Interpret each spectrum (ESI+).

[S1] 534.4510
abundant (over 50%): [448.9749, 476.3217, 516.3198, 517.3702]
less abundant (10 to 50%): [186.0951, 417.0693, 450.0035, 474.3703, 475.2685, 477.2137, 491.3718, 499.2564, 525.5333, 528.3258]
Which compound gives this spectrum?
Tentative composition C33H60NO4+. A better scan would help confirm this. Some main peaks are unassigned, so the spectrum may be mixed. Retention time: 1847 s.

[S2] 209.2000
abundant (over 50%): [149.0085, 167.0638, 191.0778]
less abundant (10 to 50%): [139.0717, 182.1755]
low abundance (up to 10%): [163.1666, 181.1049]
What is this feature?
Reads as siloxane background ion. A better scan would help confirm this. Retention time: 1849 s.

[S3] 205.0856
abundant (over 50%): [205.0858 [precursor]]
low abundance (up to 10%): [106.1402, 163.0755 [C10H11O2+ loss of C2H2O]]
Identity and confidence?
Tentative composition C12H13O3+. A better scan would help confirm this. Retention time: 1856 s.

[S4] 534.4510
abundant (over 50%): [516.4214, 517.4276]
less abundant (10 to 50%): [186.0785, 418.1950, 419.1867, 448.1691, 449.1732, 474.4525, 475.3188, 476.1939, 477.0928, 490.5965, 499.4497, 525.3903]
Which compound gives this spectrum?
Tentative composition C33H60NO4+. Retention time: 1857 s.

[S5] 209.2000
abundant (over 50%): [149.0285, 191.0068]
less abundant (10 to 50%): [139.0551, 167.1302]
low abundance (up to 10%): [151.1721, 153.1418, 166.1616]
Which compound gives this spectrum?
Reads as siloxane background ion. A better scan would help confirm this. Retention time: 1860 s.

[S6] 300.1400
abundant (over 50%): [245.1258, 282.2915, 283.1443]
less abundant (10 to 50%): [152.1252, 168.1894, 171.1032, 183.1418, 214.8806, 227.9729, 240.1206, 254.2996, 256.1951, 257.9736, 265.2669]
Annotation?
Precursor loses C2H4O2 to 240.1206. Retention time: 1864 s.

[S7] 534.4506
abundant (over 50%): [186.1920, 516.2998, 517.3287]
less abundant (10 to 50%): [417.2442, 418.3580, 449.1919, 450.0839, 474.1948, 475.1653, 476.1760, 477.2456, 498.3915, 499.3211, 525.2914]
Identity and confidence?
Tentative composition C33H60NO4+. A better scan would help confirm this. Retention time: 1868 s.

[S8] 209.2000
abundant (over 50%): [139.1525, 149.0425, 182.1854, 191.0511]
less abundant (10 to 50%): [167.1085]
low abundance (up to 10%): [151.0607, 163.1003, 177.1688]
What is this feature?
Reads as siloxane background ion. A better scan would help confirm this. Retention time: 1870 s.

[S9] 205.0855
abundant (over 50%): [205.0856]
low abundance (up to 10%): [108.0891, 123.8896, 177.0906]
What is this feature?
Tentative composition C12H13O3+. Retention time: 1876 s.

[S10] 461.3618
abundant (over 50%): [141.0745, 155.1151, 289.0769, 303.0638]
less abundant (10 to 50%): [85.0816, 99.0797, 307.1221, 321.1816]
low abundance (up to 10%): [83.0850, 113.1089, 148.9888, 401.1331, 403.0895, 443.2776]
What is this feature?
Tentative composition C29H49O4+. Another ion of the same compound would help confirm this. Some main peaks are unassigned, so the spectrum may be mixed. Retention time: 1882 s.

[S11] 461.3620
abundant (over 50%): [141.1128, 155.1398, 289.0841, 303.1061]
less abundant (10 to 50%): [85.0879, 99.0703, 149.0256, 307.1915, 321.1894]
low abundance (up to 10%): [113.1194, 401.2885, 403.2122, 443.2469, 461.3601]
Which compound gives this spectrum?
Tentative composition C29H49O4+. Another ion of the same compound would help confirm this. Some main peaks are unassigned, so the spectrum may be mixed. Retention time: 1891 s.

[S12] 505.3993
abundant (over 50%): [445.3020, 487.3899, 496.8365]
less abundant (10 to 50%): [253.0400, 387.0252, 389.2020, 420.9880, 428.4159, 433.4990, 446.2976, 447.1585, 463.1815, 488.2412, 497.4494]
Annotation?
Tentative composition C30H53N2O4+. Some main peaks are unassigned, so the spectrum may be mixed. Retention time: 1894 s.

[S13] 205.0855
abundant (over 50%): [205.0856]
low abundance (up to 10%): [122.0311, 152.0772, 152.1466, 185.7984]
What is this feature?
Tentative composition C12H13O3+. A better scan would help confirm this. Retention time: 1897 s.

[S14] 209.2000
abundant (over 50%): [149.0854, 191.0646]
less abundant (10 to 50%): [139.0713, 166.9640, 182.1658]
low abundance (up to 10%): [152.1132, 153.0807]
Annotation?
Tentative composition C13H25N2+. A better scan would help confirm this. Some main peaks are unassigned, so the spectrum may be mixed. Retention time: 1901 s.

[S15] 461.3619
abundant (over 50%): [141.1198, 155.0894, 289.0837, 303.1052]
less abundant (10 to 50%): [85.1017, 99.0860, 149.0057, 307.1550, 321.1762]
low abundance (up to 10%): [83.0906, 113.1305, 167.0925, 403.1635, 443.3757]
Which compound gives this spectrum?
Tentative composition C29H49O4+. Another ion of the same compound would help confirm this. Some main peaks are unassigned, so the spectrum may be mixed. Retention time: 1902 s.

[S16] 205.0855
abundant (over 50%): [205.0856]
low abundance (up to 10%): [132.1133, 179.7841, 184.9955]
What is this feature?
Tentative composition C12H13O3+. A better scan would help confirm this. Retention time: 1907 s.

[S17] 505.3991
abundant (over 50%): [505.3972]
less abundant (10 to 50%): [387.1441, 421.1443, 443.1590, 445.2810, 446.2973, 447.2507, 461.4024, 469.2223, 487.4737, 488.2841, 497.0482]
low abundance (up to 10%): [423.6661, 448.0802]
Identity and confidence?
Tentative composition C30H53N2O4+. A better scan would help confirm this. Some main peaks are unassigned, so the spectrum may be mixed. Retention time: 1914 s.

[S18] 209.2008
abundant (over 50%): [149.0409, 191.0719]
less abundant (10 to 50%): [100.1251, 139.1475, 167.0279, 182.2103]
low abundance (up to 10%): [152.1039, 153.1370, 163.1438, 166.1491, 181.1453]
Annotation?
Tentative composition C13H25N2+. A better scan would help confirm this. Some main peaks are unassigned, so the spectrum may be mixed. Retention time: 1921 s.

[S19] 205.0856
abundant (over 50%): [205.0857 [precursor]]
low abundance (up to 10%): [98.1372, 177.0905 [C11H13O2+ loss of CO], 185.0766, 187.0748 [C12H11O2+ loss of H2O]]
Which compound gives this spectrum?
Likely formula C12H12O3 ([M+H]+, ion C12H13O3+). Retention time: 1927 s.
Possible structures for C12H12O3 [M+H]+ (probability): 5-hydroxy-2,2-dimethylchromene-6-carbaldehyde, CC1(C)C=Cc2c(ccc(C=O)c2O)O1 (10%); none of these (90%)

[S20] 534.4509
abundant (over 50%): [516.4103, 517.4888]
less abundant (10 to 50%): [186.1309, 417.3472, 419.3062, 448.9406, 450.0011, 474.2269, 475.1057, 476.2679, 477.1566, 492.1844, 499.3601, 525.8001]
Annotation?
Tentative composition C33H60NO4+. Retention time: 1929 s.

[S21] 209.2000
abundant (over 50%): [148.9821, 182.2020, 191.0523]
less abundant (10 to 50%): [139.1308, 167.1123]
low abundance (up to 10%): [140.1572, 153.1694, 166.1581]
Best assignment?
Tentative composition C13H25N2+. A better scan would help confirm this. Some main peaks are unassigned, so the spectrum may be mixed. Retention time: 1931 s.

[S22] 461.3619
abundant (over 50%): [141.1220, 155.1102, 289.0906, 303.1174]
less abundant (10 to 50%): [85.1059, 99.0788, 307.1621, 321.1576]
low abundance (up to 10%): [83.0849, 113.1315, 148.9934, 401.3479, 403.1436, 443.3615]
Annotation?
Tentative composition C29H49O4+. Another ion of the same compound would help confirm this. Some main peaks are unassigned, so the spectrum may be mixed. Retention time: 1932 s.

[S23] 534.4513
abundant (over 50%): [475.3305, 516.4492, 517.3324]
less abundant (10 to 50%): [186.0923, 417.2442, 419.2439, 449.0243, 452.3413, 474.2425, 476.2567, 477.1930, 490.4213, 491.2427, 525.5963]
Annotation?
Tentative composition C33H60NO4+. A better scan would help confirm this. Retention time: 1939 s.

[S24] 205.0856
abundant (over 50%): [205.0858 [precursor]]
low abundance (up to 10%): [163.0760 [C10H11O2+ loss of C2H2O], 163.1121, 177.0910 [C11H13O2+ loss of CO]]
Identity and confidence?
Likely formula C12H12O3 ([M+H]+, ion C12H13O3+). Retention time: 1948 s.
Possible structures (probability): 7-propan-2-ylchromene-2,4-dione, CC(C)c1ccc2c(c1)OC(=O)CC2=O as [M+H]+ (15%); 7,8-dihydroxy-3,5,7-trimethyl-8H-isochromen-6-one, CC1=CC2=C(C)C(=O)C(C)(O)C(O)C2=CO1 as [M+H-H2O]+ (8%); 1-(5-methoxy-2-methyl-1-benzofuran-3-yl)ethanone, COc1ccc2oc(C)c(C(C)=O)c2c1 as [M+H]+ (3%); none of these (74%)

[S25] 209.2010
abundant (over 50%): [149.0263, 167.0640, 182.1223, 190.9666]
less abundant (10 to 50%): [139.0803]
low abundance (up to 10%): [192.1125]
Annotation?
Tentative composition C13H25N2+. A better scan would help confirm this. Some main peaks are unassigned, so the spectrum may be mixed. Retention time: 1952 s.

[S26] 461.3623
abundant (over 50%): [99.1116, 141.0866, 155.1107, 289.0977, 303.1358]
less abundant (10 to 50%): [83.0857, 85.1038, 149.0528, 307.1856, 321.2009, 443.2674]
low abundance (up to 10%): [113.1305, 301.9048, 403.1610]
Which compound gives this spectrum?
Tentative composition C29H49O4+. A better scan would help confirm this. Some main peaks are unassigned, so the spectrum may be mixed. Retention time: 1953 s.

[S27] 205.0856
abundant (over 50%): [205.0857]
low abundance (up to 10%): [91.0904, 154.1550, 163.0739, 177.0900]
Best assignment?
Tentative composition C12H13O3+. A better scan would help confirm this. Retention time: 1958 s.

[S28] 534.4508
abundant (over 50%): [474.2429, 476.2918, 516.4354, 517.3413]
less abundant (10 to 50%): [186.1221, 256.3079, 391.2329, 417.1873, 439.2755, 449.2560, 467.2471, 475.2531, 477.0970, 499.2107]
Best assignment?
Tentative composition C33H60NO4+. A better scan would help confirm this. Retention time: 1960 s.

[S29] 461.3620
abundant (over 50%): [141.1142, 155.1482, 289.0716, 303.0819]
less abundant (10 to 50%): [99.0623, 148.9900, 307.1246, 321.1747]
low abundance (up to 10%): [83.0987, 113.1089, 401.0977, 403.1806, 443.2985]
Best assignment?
Tentative composition C29H49O4+. A better scan would help confirm this. Some main peaks are unassigned, so the spectrum may be mixed. Retention time: 1963 s.

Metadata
Source: Homo sapiens
MS platform: LTQ Velos ETD
Study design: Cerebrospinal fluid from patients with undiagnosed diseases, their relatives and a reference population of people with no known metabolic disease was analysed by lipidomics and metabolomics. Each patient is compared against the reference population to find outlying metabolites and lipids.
Sample metadata: material: cerebrospinal fluid; method: LC-MS/MS lipidomics, positive mode; clinical group: reference population, no known metabolic disease
Project: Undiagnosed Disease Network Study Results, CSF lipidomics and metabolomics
